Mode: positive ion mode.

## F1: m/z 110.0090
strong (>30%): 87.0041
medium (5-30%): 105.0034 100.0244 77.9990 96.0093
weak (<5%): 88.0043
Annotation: Probably not a sample metabolite as such: magnesium adduct ion, MgC3H4NO2+. Estimated probability 0.94. It comes off at 0.9 min.

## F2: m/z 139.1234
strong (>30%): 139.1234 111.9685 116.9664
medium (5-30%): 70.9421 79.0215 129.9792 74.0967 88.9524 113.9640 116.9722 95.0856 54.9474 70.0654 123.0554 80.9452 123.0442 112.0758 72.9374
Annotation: Tentative composition C8H15N2+. This spectrum alone may not be enough to confirm it. Some main peaks are unassigned, so the spectrum may be mixed. It comes off at 0.9 min.

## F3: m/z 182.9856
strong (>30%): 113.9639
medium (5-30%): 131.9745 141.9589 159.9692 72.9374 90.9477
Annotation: Reads as inorganic or metal-containing ion. Estimated probability 0.80. It comes off at 0.9 min.

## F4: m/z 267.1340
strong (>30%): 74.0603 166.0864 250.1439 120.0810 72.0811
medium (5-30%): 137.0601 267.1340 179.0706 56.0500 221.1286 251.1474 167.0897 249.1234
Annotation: [M+H]+ of C13H18N2O4; probably H-Thr-Phe-OH, CC(O)C(N)C(=O)NC(Cc1ccccc1)C(=O)O or a near isomer. Estimated probability 0.82. It comes off at 1.0 min.
Candidates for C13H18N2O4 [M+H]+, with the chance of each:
- H-Thr-Phe-OH, CC(O)C(N)C(=O)NC(Cc1ccccc1)C(=O)O: 0.82
- other: 0.18
Fragment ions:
- m/z 56.0500 C3H6N+
- m/z 72.0811 C4H10N+
- m/z 74.0603 C3H8NO+
- m/z 120.0810 C8H10N+
- m/z 137.0601 C8H9O2+
- m/z 166.0864 C9H12NO2+
- m/z 179.0706 C10H11O3+ loss of C3H8N2O
- m/z 221.1286 C12H17N2O2+ loss of CH2O2
- m/z 249.1234 C13H17N2O3+ loss of H2O
- m/z 267.1340 precursor

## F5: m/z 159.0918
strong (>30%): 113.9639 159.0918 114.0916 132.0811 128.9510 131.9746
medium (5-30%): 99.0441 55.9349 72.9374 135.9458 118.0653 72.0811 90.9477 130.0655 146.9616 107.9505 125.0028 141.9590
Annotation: Tentative composition C10H11N2+. Some main peaks are unassigned, so the spectrum may be mixed. It comes off at 1.0 min.

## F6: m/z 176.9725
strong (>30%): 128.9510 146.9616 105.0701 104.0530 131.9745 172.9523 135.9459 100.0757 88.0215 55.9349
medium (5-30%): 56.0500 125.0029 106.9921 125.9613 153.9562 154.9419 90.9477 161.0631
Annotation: Probably not a sample metabolite as such: iron adduct ion, FeC3H7NO4+. A better scan would help confirm this. Estimated probability 0.85. It comes off at 1.0 min.

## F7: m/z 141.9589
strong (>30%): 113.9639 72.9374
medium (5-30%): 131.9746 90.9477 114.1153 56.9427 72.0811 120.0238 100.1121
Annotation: Reads as inorganic or metal-containing ion. Estimated probability 0.80. It comes off at 1.0 min.

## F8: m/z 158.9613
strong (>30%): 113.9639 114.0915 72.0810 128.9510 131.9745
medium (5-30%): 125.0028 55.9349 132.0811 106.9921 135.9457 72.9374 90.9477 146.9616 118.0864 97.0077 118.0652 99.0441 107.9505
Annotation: Reads as inorganic or metal-containing ion. Estimated probability 0.80. It comes off at 1.1 min.

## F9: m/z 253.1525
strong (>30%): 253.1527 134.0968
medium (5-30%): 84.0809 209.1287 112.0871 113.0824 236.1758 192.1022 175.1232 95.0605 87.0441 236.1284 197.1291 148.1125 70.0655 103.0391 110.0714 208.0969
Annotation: Ion C11H22N2NaO3+, likely [M+Na]+ of C11H22N2O3; structure open. A better scan would help confirm this. Estimated probability 0.91. It comes off at 1.1 min.
Candidates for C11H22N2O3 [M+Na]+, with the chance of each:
- ValylIsoleucine, CCC(C)C(NC(=O)C(N)C(C)C)C(=O)O: 0.04
- Valylleucine, CC(C)CC(NC(=O)C(N)C(C)C)C(=O)O: 0.04
- H-Ile-Val-OH, CCC(C)C(N)C(=O)NC(C(=O)O)C(C)C: 0.03
- Leucylvaline, CC(C)CC(N)C(=O)NC(C(=O)O)C(C)C: 0.03
- other: 0.86
Fragment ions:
- m/z 70.0655 C4H8N+
- m/z 84.0809 C5H10N+
- m/z 87.0441 C4H7O2+
- m/z 95.0605 C5H7N2+
- m/z 103.0391 C4H7O3+
- m/z 134.0968 C9H12N+
- m/z 148.1125 C10H14N+
- m/z 175.1232 C11H15N2+ loss of H7NaO3
- m/z 197.1291 C10H17N2O2+ loss of CH5NaO
- m/z 253.1527 precursor

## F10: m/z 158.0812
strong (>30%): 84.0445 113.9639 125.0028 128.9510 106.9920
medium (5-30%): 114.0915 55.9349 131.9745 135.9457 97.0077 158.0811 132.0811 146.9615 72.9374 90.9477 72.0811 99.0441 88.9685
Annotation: Tentative composition C7H12NO3+. May be an in-source fragment. Some main peaks are unassigned, so the spectrum may be mixed. It comes off at 1.1 min.

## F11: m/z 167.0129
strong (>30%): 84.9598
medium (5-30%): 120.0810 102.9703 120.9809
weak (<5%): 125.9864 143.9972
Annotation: Probably not a sample metabolite as such: calcium adduct ion, CaC5H7N2O2+. Estimated probability 0.86. It comes off at 1.2 min.

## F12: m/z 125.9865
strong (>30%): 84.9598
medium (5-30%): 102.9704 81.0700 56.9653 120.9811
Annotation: Probably not a sample metabolite as such: calcium adduct ion, CaC3H4NO2+. Estimated probability 0.65. It comes off at 1.2 min.

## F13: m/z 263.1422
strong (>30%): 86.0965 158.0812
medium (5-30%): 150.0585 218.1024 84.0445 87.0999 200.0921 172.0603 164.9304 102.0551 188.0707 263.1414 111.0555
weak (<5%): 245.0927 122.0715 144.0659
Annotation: Tentatively Leu-met, CSCCC(NC(=O)C(N)CC(C)C)C(=O)O or a related isomer (C11H22N2O3S, [M+H]+). Estimated probability 0.59. It comes off at 1.2 min.
Candidates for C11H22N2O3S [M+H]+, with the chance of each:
- H-Ile-Met-OH, CCC(C)C(N)C(=O)NC(CCSC)C(=O)O: 0.09
- CCCCC(N)C(=O)NC(CCSC)C(=O)O: 0.05
- Leu-met, CSCCC(NC(=O)C(N)CC(C)C)C(=O)O: 0.04
- other: 0.82
Fragment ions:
- m/z 84.0445 C4H6NO+
- m/z 86.0965 C5H12N+
- m/z 102.0551 C4H8NO2+
- m/z 111.0555 C5H7N2O+
- m/z 144.0659 C6H10NO3+
- m/z 150.0585 C5H12NO2S+
- m/z 158.0812 C7H12NO3+
- m/z 263.1414 precursor

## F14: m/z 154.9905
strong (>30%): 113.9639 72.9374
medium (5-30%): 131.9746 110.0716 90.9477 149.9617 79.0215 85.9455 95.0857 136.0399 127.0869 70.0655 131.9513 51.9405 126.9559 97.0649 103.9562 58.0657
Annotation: Reads as inorganic or metal-containing ion. Estimated probability 0.80. It comes off at 1.2 min.

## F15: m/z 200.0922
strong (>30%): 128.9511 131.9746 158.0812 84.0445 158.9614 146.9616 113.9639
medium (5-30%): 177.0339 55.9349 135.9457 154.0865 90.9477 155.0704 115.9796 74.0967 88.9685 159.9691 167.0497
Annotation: Tentative composition C9H14NO4+. A better scan would help confirm this. Some main peaks are unassigned, so the spectrum may be mixed. It comes off at 1.2 min.

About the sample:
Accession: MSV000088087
